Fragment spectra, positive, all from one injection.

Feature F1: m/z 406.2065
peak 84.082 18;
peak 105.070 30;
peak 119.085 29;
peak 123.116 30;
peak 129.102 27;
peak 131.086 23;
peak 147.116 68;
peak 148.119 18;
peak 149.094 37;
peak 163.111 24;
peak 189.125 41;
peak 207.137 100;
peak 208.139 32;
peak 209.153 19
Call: Likely formula C18H28O9 ([M+NH4]+, ion C18H32NO9+). Retention time: 4.5 min.
Annotated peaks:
209.153 C13H21O2+ (loss of C5H11NO7)
207.137 C13H19O2+ (loss of C5H13NO7)
163.111 C11H15O+
147.116 C11H15+
131.086 C10H11+
123.116 C9H15+
119.085 C9H11+
105.070 C8H9+

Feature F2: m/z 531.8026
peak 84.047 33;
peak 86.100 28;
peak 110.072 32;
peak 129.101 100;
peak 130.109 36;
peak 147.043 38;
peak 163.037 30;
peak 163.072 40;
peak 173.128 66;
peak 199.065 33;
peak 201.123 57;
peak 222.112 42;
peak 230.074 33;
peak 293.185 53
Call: Unknown. Retention time: 4.5 min.

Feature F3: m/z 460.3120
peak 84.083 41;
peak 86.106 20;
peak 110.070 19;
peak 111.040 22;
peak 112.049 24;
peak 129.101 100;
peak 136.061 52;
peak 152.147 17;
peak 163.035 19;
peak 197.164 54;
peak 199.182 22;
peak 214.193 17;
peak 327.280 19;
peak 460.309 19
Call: Likely formula C21H41N5O6 ([M+H]+, ion C21H42N5O6+). This scan alone may not settle the call. Retention time: 3.8 min.
Annotated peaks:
460.309 precursor
197.164 C11H21N2O+
163.035 C4H7N2O5+
129.101 C6H13N2O+
112.049 C4H6N3O+
110.070 C5H8N3+

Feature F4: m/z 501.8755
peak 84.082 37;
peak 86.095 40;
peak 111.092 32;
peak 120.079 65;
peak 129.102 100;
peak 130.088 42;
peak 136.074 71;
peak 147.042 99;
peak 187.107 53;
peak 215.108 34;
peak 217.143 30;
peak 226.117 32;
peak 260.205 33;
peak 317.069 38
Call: Fragments with one fitting formula: 111.092 C6H11N2+, 86.095 C5H12N+, 84.082 C5H10N+. Commonly read as 86.095 (leucine or isoleucine immonium), 84.082 (lysine or pipecolate immonium), though other structures fit. Retention time: 4.9 min.

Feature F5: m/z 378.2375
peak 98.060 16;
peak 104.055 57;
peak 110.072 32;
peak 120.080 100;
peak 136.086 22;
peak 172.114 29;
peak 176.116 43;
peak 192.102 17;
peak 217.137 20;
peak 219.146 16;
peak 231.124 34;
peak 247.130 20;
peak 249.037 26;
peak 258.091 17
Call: Fragments with one fitting formula: 136.086 C7H10N3+. Retention time: 5.1 min.

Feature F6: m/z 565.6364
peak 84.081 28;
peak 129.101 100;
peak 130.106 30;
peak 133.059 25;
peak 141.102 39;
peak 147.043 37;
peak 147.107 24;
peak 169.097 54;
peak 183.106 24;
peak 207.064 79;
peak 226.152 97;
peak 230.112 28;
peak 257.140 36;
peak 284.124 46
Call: Fragments with one fitting formula: 84.081 C5H10N+. Commonly read as 84.081 (lysine or pipecolate immonium), though other structures fit. Retention time: 4.3 min.

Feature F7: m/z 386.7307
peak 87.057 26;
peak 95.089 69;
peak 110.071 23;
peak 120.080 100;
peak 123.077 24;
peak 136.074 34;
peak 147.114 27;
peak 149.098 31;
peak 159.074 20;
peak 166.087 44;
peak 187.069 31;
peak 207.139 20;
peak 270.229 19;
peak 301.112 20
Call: Fragments with one fitting formula: 120.080 C8H10N+. Commonly read as 120.080 (phenylalanine immonium), though other structures fit. Retention time: 4.5 min.

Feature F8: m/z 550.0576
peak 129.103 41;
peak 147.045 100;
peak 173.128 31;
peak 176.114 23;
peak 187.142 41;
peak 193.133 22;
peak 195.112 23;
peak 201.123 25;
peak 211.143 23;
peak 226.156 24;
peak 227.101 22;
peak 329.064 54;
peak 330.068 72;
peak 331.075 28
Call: Fragments with one fitting formula: 129.103 C6H13N2O+. Retention time: 4.5 min.

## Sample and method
Sample origin: Solanum tuberosum
MS platform: maXis Impact
Study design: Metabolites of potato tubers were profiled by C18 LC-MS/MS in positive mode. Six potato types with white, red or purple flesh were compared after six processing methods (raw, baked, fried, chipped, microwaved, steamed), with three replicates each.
Sample: strain: All Blue; method: C18 reversed-phase, positive polarity, maXis Impact; flesh color: Purple; treatment: Microwaved; material: potato tuber
Data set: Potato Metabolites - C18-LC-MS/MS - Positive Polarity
